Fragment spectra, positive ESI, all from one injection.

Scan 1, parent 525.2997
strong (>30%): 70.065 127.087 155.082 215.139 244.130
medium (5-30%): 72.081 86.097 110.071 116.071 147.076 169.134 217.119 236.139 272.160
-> By mass alone: 169.134 C9H17N2O+, 155.082 C7H11N2O2+, 147.076 C5H11N2O3+, 127.087 C6H11N2O+, 116.071 C5H10NO2+, 110.071 C5H8N3+, 86.097 C5H12N+, 72.081 C4H10N+, 70.065 C4H8N+. Commonly read as 70.065 (proline immonium), though other structures fit. No confident formula. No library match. Observed at 195 s.

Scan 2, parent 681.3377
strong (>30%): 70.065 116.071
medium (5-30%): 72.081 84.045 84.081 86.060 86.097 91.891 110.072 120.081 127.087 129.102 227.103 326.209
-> By mass alone: 129.102 C6H13N2O+, 127.087 C6H11N2O+, 120.081 C8H10N+, 116.071 C5H10NO2+, 110.072 C5H8N3+, 86.097 C5H12N+, 86.060 C4H8NO+, 84.081 C5H10N+, 84.045 C4H6NO+, 72.081 C4H10N+, 70.065 C4H8N+. Commonly read as 86.097 (leucine or isoleucine immonium), 70.065 (proline immonium), though other structures fit. No confident formula. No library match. Observed at 268 s.

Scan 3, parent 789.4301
strong (>30%): 110.071 [C5H8N3+] 155.093 [C6H11N4O+] 217.119 [C9H17N2O4+] 249.099 [C11H13N4O3+] 266.125 [C11H16N5O3+] 314.171 [C14H24N3O5+]
medium (5-30%): 70.065 [C4H8N+] 86.097 [C5H12N+] 123.055 [C6H7N2O+] 126.055 [C6H8NO2+] 183.149 [C10H19N2O+] 211.144 [C11H19N2O2+] 221.104 [C10H13N4O2+] 248.114 [C11H14N5O2+]
-> Tentative composition C36H57N10O10+. Observed at 80 s.
Possible structures for C36H56N10O10 [M+H]+ (probability): CC(C)CC(NC(=O)C1CCCN1C(=O)C(CCC(N)=O)NC(=O)C(N)Cc1cnc[nH]1)C(=O)N1CCCC1C(=O)N1CCCC1C(=O)NC(C(=O)O)C(C)O (in silico) 8% | CCC(C)C(NC(=O)C1CCCN1C(=O)C(CCC(N)=O)NC(=O)C(N)Cc1cnc[nH]1)C(=O)N1CCCC1C(=O)N1CCCC1C(=O)NC(C(=O)O)C(C)O (in silico) 3% | not listed 89%

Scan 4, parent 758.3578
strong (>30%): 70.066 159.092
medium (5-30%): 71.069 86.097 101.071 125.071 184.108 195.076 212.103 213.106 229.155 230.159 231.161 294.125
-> By mass alone: 159.092 C10H11N2+, 125.071 C6H9N2O+, 101.071 C4H9N2O+, 86.097 C5H12N+, 70.066 C4H8N+. Commonly read as 159.092 (tryptophan immonium), 86.097 (leucine or isoleucine immonium), 70.066 (proline immonium), though other structures fit. No confident formula. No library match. Observed at 285 s.

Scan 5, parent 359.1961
strong (>30%): 180.081 [C13H10N+] 286.180 [C18H24NO2+ (C2H3NO2 lost)] 342.171 [C20H24NO4+ (NH3 lost)] 359.198 [C20H27N2O4+ (precursor)]
medium (5-30%): 70.066 [C4H8N+] 91.890 130.066 [C9H8N+] 144.081 [C10H10N+] 168.082 [C12H10N+] 188.071 [C11H10NO2+] 282.150 [C18H20NO2+ (C2H7NO2 lost)] 296.166 306.150 324.159 [C20H22NO3+ (H2O + NH3 lost)]
-> Likely formula C20H26N2O4 ([M+H]+, ion C20H27N2O4+). Observed at 376 s.
Possible structures for C20H26N2O4 [M+H]+ (probability): O=C(O)CCCCCCCC1NC(C(=O)O)Cc2c1[nH]c1ccccc21 (in silico) 15% | not listed 85%

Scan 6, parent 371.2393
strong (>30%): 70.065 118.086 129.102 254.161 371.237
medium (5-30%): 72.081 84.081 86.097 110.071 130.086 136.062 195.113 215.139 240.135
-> By mass alone: 136.062 C5H6N5+, 130.086 C6H12NO2+, 129.102 C6H13N2O+, 118.086 C5H12NO2+, 110.071 C5H8N3+, 86.097 C5H12N+, 84.081 C5H10N+, 72.081 C4H10N+, 70.065 C4H8N+. Commonly read as 136.062 (protonated adenine), 110.071 (histidine immonium), 84.081 (lysine or pipecolate immonium), though other structures fit. No confident formula. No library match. Observed at 41 s.

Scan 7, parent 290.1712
strong (>30%): 72.081 [C4H10N+] 86.097 [C5H12N+] 129.102 [C6H13N2O+] 143.118 [C7H15N2O+] 187.108 [C8H15N2O3+]
medium (5-30%): 58.066 [C3H8N+] 70.065 [C4H8N+] 74.060 [C3H8NO+] 127.087 [C6H11N2O+] 142.086 [C7H12NO2+] 157.134 [C8H17N2O+] 171.113 [C8H15N2O2+] 173.129 [C8H17N2O2+] 215.103 [C9H15N2O4+ (C3H9NO lost)]
-> Tentatively Val-Ala-Thr, CC(NC(=O)C(N)C(C)C)C(=O)NC(C(=O)O)C(C)O or a related isomer (C12H23N3O5, [M+H]+). Observed at 50 s.
Possible structures for C12H23N3O5 [M+H]+ (probability): Val-Ala-Thr, CC(NC(=O)C(N)C(C)C)C(=O)NC(C(=O)O)C(C)O 51% | Ala-Val-Thr, CC(N)C(=O)NC(C(=O)NC(C(=O)O)C(C)O)C(C)C 3% | not listed 46%

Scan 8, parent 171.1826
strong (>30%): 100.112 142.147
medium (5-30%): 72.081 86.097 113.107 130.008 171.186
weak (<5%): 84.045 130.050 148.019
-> No confident formula. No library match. Observed at 450 s.

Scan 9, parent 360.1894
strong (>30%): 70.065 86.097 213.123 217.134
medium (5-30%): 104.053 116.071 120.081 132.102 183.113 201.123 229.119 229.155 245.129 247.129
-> By mass alone: 132.102 C6H14NO2+, 120.081 C8H10N+, 116.071 C5H10NO2+, 86.097 C5H12N+, 70.065 C4H8N+. Commonly read as 120.081 (phenylalanine immonium), 86.097 (leucine or isoleucine immonium), 70.065 (proline immonium), though other structures fit. No confident formula. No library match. Observed at 225 s.

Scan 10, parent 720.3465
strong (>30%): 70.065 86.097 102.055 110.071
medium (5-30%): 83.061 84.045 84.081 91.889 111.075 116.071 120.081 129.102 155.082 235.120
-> By mass alone: 155.082 C7H11N2O2+, 129.102 C6H13N2O+, 116.071 C5H10NO2+, 110.071 C5H8N3+, 102.055 C4H8NO2+, 86.097 C5H12N+, 84.081 C5H10N+, 84.045 C4H6NO+, 83.061 C4H7N2+, 70.065 C4H8N+. Commonly read as 110.071 (histidine immonium), 86.097 (leucine or isoleucine immonium), 84.045 (glutamate or glutamine fragment), though other structures fit. No confident formula. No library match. Observed at 271 s.

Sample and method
Sample origin: Bacteroides thetaiotaomicron
Mass spectrometer: Q Exactive
Preparation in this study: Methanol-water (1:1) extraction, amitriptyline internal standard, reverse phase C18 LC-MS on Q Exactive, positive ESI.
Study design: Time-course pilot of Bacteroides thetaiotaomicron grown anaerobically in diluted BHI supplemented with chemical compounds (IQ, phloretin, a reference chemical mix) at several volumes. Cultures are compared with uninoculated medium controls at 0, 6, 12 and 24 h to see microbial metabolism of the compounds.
Time: 6 h
Strain: VPI-5482
Extract: methanol-water (1:1)
Setting: anaerobic
Method: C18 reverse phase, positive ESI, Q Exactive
Medium: diluted BHI
Dose: 100 uL
Material: culture supernatant
Treatment: IQ
Project: Bacteroides thetaiotaomicron
